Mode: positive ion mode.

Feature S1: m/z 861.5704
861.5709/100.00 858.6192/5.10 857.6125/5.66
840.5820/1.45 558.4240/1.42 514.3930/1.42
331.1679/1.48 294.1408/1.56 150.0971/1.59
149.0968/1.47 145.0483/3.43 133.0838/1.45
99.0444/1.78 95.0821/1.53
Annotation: Fragments with one fitting formula: 149.0968 C10H13O+, 99.0444 C5H7O2+. tR 751 s.

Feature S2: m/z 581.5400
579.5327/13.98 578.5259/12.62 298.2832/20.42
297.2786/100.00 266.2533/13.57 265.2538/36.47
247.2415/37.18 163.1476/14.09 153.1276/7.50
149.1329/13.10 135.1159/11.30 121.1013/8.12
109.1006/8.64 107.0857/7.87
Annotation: Fragments with one fitting formula: 163.1476 C12H19+, 153.1276 C10H17O+, 149.1329 C11H17+, 135.1159 C10H15+, 121.1013 C9H13+, 109.1006 C8H13+, 107.0857 C8H11+. tR 813 s.

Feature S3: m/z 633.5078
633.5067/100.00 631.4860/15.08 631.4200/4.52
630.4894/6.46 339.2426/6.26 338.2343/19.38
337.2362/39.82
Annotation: Tentative composition C37H70NaO6+. A better scan would help confirm this. tR 754 s.

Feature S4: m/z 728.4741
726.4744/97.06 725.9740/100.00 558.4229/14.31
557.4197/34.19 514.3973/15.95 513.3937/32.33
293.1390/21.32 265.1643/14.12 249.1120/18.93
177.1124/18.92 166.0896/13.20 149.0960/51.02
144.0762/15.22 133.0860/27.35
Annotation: Fragments with one fitting formula: 144.0762 C5H10N3O2+, 133.0860 C6H13O3+. tR 730 s.

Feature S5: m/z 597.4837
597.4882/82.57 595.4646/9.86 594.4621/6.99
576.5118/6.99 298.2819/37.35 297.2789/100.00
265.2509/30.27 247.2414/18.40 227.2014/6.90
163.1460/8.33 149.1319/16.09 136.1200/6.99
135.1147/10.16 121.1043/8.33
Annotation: Fragments with one fitting formula: 149.1319 C11H17+. tR 806 s.

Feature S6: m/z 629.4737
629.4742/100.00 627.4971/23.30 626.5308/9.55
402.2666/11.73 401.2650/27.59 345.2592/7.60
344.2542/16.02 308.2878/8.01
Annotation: Tentative composition C37H66NaO6+. tR 792 s.

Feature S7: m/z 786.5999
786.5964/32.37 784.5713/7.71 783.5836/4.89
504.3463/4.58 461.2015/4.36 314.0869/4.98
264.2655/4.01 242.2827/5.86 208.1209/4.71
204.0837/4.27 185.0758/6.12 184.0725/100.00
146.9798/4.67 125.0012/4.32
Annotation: The ion is C44H85NO8P+. Likely class: Glycerophospholipids. A better scan would help confirm this. Confidence 0.98. tR 819 s.
Annotated peaks: m/z 184.0725 C5H15NO4P+; m/z 242.2827 C16H36N+; m/z 504.3463 C26H51NO6P+; m/z 786.5964 C44H85NO8P+ (precursor)

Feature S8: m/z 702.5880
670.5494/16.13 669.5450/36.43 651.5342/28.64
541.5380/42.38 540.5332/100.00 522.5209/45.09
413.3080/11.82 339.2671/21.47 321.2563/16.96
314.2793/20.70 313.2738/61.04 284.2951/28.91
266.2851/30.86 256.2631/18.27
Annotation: Probably HexCer 34:0;O2, C40H79NO8, as [M+H]+. Confidence 0.76. tR 751 s.
Annotated peaks: m/z 256.2631 C16H34NO+; m/z 266.2851 C18H36N+; m/z 284.2951 C18H38NO+; m/z 313.2738 C19H37O3+; m/z 321.2563 C24H33+; m/z 339.2671 C24H35O+; m/z 522.5209 C34H68NO2+ (loss of C6H12O6); m/z 540.5332 C34H70NO3+ (loss of C6H10O5)

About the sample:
Organism or sample type: Homo sapiens
MS platform: maXis
Study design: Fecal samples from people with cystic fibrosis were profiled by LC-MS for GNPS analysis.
Clinical group: cystic fibrosis
Material: feces
Title: CF Fecal study
Repository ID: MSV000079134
